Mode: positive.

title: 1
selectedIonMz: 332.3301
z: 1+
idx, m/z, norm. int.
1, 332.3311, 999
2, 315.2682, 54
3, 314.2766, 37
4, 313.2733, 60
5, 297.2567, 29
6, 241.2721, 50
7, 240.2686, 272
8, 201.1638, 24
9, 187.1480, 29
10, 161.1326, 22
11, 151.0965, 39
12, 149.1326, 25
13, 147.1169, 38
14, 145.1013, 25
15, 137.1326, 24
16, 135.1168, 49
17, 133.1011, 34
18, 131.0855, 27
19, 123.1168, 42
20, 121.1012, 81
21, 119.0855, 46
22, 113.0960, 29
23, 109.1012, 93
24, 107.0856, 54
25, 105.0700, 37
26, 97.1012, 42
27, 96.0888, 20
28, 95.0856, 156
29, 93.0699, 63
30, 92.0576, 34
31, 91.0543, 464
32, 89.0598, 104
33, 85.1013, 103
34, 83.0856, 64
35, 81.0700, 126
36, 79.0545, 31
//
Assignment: Best ion formula, uncertain: C23H42N+. Observed at 7.1 min.
Assigned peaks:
  m/z 332.3311 C23H42N+ precursor
  m/z 240.2686 C16H34N+ (loss of C7H8)
  m/z 161.1326 C12H17+
  m/z 147.1169 C11H15+
  m/z 145.1013 C11H13+
  m/z 137.1326 C10H17+
  m/z 133.1011 C10H13+
  m/z 131.0855 C10H11+
  m/z 119.0855 C9H11+
  m/z 109.1012 C8H13+
  m/z 107.0856 C8H11+
  m/z 105.0700 C8H9+
  m/z 97.1012 C7H13+
  m/z 95.0856 C7H11+
  m/z 93.0699 C7H9+
  m/z 91.0543 C7H7+
  m/z 85.1013 C6H13+
  m/z 83.0856 C6H11+
  m/z 81.0700 C6H9+
  m/z 79.0545 C6H7+
Candidates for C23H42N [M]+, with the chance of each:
  Benzyl-dimethyl-tetradecylammonium, CCCCCCCCCCCCCC[N+](C)(C)Cc1ccccc1, p=10%
  something else, p=90%

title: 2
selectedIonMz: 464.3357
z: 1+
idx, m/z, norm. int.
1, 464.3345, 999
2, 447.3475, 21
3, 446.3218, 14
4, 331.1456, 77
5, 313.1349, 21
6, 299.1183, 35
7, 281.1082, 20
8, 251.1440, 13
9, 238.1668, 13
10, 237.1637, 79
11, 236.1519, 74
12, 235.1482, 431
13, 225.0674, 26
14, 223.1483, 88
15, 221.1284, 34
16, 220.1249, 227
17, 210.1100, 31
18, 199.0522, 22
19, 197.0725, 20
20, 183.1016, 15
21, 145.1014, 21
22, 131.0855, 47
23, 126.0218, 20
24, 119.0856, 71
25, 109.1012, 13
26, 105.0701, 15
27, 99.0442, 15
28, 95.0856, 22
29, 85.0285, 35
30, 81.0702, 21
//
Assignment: Best ion formula, uncertain: C25H47NNaO5+. This scan alone may not settle the call. Observed at 7.2 min.
Assigned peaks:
  m/z 464.3345 C25H47NNaO5+ precursor
  m/z 237.1637 C18H21+
  m/z 235.1482 C18H19+
  m/z 223.1483 C17H19+
  m/z 210.1100 C9H17NNaO3+
  m/z 145.1014 C11H13+
  m/z 131.0855 C10H11+
  m/z 119.0856 C9H11+
  m/z 95.0856 C7H11+
  m/z 85.0285 C4H5O2+
  m/z 81.0702 C6H9+

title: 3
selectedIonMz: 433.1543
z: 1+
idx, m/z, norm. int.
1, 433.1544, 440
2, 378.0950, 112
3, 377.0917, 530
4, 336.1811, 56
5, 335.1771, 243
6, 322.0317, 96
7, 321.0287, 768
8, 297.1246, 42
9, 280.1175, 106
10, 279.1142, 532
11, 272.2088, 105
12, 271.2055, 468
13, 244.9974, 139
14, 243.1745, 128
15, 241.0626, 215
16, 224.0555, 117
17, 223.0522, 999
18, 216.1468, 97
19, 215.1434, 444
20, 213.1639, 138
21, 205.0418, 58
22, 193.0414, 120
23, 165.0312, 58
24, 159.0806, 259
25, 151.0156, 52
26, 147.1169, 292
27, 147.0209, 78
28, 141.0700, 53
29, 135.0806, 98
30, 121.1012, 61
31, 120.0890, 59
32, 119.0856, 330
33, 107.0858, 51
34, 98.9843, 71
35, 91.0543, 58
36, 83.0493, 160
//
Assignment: Neutral losses: C4H8 to 377.0917, H3PO4 to 335.1771. Fragments with one fitting formula: 147.1169 C11H15+, 141.0700 C11H9+, 135.0806 C9H11O+, 119.0856 C9H11+, 107.0858 C8H11+, 91.0543 C7H7+, 83.0493 C5H7O+. Observed at 7.1 min.

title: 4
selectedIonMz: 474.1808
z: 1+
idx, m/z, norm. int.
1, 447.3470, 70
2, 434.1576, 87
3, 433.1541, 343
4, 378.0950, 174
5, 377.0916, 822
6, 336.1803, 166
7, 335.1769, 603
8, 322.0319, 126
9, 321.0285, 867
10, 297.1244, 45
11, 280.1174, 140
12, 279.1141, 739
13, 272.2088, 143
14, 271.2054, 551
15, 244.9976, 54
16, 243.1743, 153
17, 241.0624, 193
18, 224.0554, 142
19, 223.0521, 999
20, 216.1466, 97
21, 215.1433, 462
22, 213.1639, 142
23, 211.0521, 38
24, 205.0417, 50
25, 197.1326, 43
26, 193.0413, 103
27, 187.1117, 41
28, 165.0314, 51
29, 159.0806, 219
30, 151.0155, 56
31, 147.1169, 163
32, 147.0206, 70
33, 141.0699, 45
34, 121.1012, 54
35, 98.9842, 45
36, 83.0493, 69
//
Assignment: Fragments with one fitting formula: 147.1169 C11H15+, 83.0493 C5H7O+. Observed at 7.1 min.

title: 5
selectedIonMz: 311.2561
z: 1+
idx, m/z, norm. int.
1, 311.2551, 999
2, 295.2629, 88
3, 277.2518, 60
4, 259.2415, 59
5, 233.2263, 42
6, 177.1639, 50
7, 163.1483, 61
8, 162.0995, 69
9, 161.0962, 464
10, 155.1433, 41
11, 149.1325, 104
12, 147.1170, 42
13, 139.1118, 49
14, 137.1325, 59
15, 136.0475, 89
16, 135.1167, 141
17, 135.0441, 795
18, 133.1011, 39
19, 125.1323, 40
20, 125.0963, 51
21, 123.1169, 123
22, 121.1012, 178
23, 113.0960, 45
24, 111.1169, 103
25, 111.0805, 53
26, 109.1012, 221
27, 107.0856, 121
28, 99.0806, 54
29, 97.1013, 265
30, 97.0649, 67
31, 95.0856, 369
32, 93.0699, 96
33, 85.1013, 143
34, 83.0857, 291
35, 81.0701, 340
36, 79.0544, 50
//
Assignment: Fragments with one fitting formula: 125.1323 C9H17+, 111.1169 C8H15+, 109.1012 C8H13+, 107.0856 C8H11+, 99.0806 C6H11O+, 97.1013 C7H13+, 97.0649 C6H9O+, 95.0856 C7H11+, 93.0699 C7H9+, 85.1013 C6H13+, 83.0857 C6H11+, 81.0701 C6H9+, 79.0544 C6H7+. Observed at 7.0 min.

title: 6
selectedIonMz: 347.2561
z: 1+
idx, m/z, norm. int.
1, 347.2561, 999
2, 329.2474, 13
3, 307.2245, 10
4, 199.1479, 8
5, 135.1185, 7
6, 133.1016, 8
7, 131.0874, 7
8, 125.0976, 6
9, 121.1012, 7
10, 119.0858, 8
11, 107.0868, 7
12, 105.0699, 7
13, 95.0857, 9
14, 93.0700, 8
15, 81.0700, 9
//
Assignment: Best ion formula, uncertain: C22H35O3+. Observed at 7.0 min.
Assigned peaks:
  m/z 347.2561 C22H35O3+ precursor
  m/z 329.2474 C22H33O2+ (loss of H2O)
  m/z 199.1479 C15H19+
  m/z 133.1016 C10H13+
  m/z 119.0858 C9H11+
  m/z 105.0699 C8H9+
  m/z 95.0857 C7H11+
  m/z 93.0700 C7H9+
  m/z 81.0700 C6H9+

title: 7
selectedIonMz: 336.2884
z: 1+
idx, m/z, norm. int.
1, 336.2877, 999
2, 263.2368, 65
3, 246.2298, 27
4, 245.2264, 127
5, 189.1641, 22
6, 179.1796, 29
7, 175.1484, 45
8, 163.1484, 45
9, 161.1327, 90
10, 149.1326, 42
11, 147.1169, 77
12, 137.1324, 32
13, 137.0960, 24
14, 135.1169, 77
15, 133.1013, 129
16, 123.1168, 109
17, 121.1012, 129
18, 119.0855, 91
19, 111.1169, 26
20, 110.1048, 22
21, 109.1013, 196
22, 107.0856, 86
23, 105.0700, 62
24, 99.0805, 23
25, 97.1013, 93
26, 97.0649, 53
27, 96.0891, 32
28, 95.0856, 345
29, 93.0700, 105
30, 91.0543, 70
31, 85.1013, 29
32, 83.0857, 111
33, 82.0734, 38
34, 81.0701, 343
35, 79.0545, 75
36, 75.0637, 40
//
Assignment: [M+Na]+ of C19H39NO2; probably Heptadecanoyl Ethanolamide, CCCCCCCCCCCCCCCCC(=O)NCCO or a near isomer. Another ion of the same compound would help confirm this. Observed at 7.2 min.
Assigned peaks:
  m/z 336.2877 C19H39NNaO2+ precursor
  m/z 263.2368 C18H31O+ (loss of CH8NNaO)
  m/z 245.2264 C18H29+ (loss of CH10NNaO2)
  m/z 179.1796 C13H23+
  m/z 175.1484 C13H19+
  m/z 163.1484 C12H19+
  m/z 161.1327 C12H17+
  m/z 147.1169 C11H15+
  m/z 137.1324 C10H17+
  m/z 137.0960 C9H13O+
  m/z 133.1013 C10H13+
  m/z 119.0855 C9H11+
  m/z 111.1169 C8H15+
  m/z 109.1013 C8H13+
  m/z 107.0856 C8H11+
  m/z 105.0700 C8H9+
  m/z 99.0805 C6H11O+
  m/z 97.1013 C7H13+
  m/z 97.0649 C6H9O+
  m/z 95.0856 C7H11+
  m/z 93.0700 C7H9+
  m/z 91.0543 C7H7+
  m/z 85.1013 C6H13+
  m/z 83.0857 C6H11+
  m/z 81.0701 C6H9+
  m/z 79.0545 C6H7+

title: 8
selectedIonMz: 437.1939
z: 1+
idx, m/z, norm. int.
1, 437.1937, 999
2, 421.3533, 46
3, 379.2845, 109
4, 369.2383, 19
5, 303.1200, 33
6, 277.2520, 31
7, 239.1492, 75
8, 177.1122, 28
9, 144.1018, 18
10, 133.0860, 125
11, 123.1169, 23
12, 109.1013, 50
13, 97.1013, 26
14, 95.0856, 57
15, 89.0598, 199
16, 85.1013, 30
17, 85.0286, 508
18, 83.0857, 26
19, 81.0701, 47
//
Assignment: Best ion formula, uncertain: C24H30NaO6+. Another ion of the same compound would help confirm this. Observed at 7.0 min.
Assigned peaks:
  m/z 437.1937 C24H30NaO6+ precursor
  m/z 303.1200 C15H20NaO5+
  m/z 239.1492 C10H23O6+
  m/z 109.1013 C8H13+
  m/z 97.1013 C7H13+
  m/z 95.0856 C7H11+
  m/z 85.1013 C6H13+
  m/z 85.0286 C4H5O2+
  m/z 83.0857 C6H11+
  m/z 81.0701 C6H9+

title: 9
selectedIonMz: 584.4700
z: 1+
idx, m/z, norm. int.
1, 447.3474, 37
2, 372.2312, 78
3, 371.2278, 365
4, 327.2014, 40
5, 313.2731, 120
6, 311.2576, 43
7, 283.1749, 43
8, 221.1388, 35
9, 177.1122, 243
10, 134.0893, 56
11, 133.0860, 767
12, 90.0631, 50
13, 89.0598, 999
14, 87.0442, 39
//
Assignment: [M+NH4]+ of C30H62O9; a weak lead is CCCCCCCCCCCCCCOCCOCCOCCOCCOCCOCCOCCOCCO or something close to it. Observed at 7.2 min.
Assigned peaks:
  m/z 371.2278 C16H35O9+
  m/z 327.2014 C14H31O8+
  m/z 313.2731 C19H37O3+
  m/z 311.2576 C19H35O3+
  m/z 283.1749 C12H27O7+
  m/z 177.1122 C8H17O4+
  m/z 133.0860 C6H13O3+
  m/z 89.0598 C4H9O2+
Candidates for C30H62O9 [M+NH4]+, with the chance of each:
  CCCCCCCCCCCCCCOCCOCCOCCOCCOCCOCCOCCOCCO, p=58%
  something else, p=42%

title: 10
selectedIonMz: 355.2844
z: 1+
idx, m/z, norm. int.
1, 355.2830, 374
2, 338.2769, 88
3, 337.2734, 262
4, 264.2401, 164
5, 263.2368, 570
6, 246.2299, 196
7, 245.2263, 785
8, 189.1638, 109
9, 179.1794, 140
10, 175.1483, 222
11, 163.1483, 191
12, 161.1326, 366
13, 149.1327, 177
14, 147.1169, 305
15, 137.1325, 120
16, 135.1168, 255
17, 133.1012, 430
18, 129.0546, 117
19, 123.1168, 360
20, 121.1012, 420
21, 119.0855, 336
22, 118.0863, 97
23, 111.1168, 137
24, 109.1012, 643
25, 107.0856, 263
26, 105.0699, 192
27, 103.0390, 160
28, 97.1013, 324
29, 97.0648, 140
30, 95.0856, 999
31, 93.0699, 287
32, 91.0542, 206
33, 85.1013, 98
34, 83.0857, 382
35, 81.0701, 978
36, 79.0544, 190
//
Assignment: Likely formula C21H38O4 ([M+H]+, ion C21H39O4+). Observed at 7.0 min.
Assigned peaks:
  m/z 355.2830 C21H39O4+ precursor
  m/z 337.2734 C21H37O3+ (loss of H2O)
  m/z 263.2368 C18H31O+ (loss of C3H8O3)
  m/z 245.2263 C18H29+
  m/z 189.1638 C14H21+
  m/z 179.1794 C13H23+
  m/z 175.1483 C13H19+
  m/z 163.1483 C12H19+
  m/z 161.1326 C12H17+
  m/z 147.1169 C11H15+
  m/z 137.1325 C10H17+
  m/z 133.1012 C10H13+
  m/z 129.0546 C6H9O3+
  m/z 119.0855 C9H11+
  m/z 111.1168 C8H15+
  m/z 109.1012 C8H13+
  m/z 107.0856 C8H11+
  m/z 105.0699 C8H9+
  m/z 103.0390 C4H7O3+
  m/z 97.1013 C7H13+
  m/z 97.0648 C6H9O+
  m/z 95.0856 C7H11+
  m/z 93.0699 C7H9+
  m/z 91.0542 C7H7+
  m/z 85.1013 C6H13+
  m/z 83.0857 C6H11+
  m/z 81.0701 C6H9+
  m/z 79.0544 C6H7+

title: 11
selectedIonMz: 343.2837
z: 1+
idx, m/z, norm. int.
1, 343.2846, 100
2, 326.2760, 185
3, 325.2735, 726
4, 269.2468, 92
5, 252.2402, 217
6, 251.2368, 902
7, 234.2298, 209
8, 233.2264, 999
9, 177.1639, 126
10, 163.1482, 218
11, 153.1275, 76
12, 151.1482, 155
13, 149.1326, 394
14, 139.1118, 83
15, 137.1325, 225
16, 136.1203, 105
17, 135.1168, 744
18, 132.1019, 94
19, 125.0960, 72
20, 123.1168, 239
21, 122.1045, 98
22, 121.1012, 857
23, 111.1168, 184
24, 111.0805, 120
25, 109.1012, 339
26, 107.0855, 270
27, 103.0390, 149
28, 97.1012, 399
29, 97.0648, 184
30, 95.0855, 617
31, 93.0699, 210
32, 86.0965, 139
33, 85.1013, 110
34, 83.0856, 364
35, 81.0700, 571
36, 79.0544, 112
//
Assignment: Neutral losses: H2O to 325.2735. Fragments with one fitting formula: 151.1482 C11H19+, 137.1325 C10H17+, 111.1168 C8H15+, 109.1012 C8H13+, 107.0855 C8H11+, 103.0390 C4H7O3+, 97.1012 C7H13+, 95.0855 C7H11+, 93.0699 C7H9+, 86.0965 C5H12N+, 85.1013 C6H13+, 83.0856 C6H11+, 81.0700 C6H9+, 79.0544 C6H7+. Observed at 7.1 min.

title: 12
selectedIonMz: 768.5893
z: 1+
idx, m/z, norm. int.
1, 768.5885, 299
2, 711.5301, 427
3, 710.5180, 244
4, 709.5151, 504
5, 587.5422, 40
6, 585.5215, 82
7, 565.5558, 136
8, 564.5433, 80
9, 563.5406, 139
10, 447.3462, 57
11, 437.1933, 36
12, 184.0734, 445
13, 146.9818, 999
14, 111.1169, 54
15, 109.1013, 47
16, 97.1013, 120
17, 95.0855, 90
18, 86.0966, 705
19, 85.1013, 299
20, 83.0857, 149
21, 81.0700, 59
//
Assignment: Likely formula C42H84NO7P ([M+Na]+, ion C42H84NNaO7P+). Likely class: Glycerophospholipids. Observed at 7.2 min.
Assigned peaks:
  m/z 768.5885 C42H84NNaO7P+ precursor
  m/z 711.5301 C39H77NaO7P+ (loss of C3H7N)
  m/z 709.5151 C39H75NaO7P+ (loss of C3H9N)
  m/z 587.5422 C39H71O3+
  m/z 565.5558 C37H73O3+
  m/z 447.3462 C26H48NaO4+
  m/z 146.9818 C2H5NaO4P+
  m/z 111.1169 C8H15+
  m/z 109.1013 C8H13+
  m/z 97.1013 C7H13+
  m/z 95.0855 C7H11+
  m/z 86.0966 C5H12N+
  m/z 85.1013 C6H13+
  m/z 83.0857 C6H11+
  m/z 81.0700 C6H9+

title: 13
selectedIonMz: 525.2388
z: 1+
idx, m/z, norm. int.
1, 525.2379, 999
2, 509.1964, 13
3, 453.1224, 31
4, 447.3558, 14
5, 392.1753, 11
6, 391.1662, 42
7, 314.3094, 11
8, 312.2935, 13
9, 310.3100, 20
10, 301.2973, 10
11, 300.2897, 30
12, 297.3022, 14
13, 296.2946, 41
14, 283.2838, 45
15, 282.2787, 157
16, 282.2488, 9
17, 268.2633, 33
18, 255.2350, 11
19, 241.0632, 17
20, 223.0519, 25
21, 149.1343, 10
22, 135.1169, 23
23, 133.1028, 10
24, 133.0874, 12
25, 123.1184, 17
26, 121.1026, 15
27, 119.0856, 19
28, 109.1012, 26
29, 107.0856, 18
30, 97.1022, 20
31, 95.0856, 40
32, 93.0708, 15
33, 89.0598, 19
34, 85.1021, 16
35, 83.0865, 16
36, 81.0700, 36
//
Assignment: Fragments with one fitting formula: 119.0856 C9H11+, 109.1012 C8H13+, 107.0856 C8H11+, 95.0856 C7H11+, 93.0708 C7H9+, 89.0598 C4H9O2+, 85.1021 C6H13+, 81.0700 C6H9+. Observed at 7.2 min.

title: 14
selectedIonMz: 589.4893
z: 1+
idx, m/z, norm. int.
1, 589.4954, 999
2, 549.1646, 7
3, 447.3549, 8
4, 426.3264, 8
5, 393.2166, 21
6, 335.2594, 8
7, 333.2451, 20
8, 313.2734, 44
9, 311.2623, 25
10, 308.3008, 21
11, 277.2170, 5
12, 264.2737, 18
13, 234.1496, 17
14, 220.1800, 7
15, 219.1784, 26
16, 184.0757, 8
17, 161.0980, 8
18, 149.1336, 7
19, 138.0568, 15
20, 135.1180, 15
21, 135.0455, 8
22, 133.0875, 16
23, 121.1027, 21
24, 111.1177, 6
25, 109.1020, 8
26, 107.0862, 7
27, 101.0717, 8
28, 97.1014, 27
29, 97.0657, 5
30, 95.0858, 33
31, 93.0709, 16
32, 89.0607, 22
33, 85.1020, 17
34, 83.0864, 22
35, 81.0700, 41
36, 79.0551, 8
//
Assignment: Fragments with one fitting formula: 111.1177 C8H15+, 109.1020 C8H13+, 107.0862 C8H11+, 101.0717 C4H9N2O+, 97.1014 C7H13+, 97.0657 C6H9O+, 95.0858 C7H11+, 85.1020 C6H13+, 83.0864 C6H11+, 81.0700 C6H9+, 79.0551 C6H7+. Observed at 7.2 min.

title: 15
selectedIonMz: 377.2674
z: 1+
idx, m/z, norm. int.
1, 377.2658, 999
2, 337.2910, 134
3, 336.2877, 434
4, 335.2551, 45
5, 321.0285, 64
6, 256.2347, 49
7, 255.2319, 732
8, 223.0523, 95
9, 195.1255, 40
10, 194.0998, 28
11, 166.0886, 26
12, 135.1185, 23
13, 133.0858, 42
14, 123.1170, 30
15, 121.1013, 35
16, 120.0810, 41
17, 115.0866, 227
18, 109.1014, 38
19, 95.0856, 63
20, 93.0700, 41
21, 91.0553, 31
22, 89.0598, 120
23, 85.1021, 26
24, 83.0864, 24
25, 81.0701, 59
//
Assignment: Ion formula C21H38NaO4+; adduct and structure open. Another ion of the same compound would help confirm this. Observed at 7.1 min.

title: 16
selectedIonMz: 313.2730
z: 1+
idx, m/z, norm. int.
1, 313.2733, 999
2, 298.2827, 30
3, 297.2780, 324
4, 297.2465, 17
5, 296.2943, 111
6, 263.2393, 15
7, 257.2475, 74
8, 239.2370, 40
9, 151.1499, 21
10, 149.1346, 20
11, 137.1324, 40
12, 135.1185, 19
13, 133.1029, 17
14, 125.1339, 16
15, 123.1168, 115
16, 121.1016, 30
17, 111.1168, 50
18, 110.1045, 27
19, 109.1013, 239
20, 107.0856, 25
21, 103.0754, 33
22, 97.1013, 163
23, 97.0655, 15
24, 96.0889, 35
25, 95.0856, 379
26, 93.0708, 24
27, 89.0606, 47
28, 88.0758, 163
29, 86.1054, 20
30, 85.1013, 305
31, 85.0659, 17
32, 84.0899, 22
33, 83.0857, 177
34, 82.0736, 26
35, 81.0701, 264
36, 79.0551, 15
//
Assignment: A weak lead: MG 16:0, C19H38O4, [M+H-H2O]+. Observed at 7.1 min.
Assigned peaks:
  m/z 313.2733 C19H37O3+ precursor
  m/z 257.2475 C16H33O2+ (loss of C3H4O)
  m/z 239.2370 C16H31O+ (loss of C3H6O2)
  m/z 137.1324 C10H17+
  m/z 111.1168 C8H15+
  m/z 109.1013 C8H13+
  m/z 107.0856 C8H11+
  m/z 103.0754 C5H11O2+
  m/z 97.1013 C7H13+
  m/z 95.0856 C7H11+
  m/z 93.0708 C7H9+
  m/z 85.1013 C6H13+
  m/z 83.0857 C6H11+
  m/z 81.0701 C6H9+
  m/z 79.0551 C6H7+

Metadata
The study covers: Homo sapiens, Propionibacterium acnes
Acquired on: Q Exactive
Preparation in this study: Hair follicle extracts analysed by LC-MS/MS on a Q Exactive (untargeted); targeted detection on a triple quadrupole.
Material: hair follicle extract
Project: hair follicles propimycin detection
Keywords: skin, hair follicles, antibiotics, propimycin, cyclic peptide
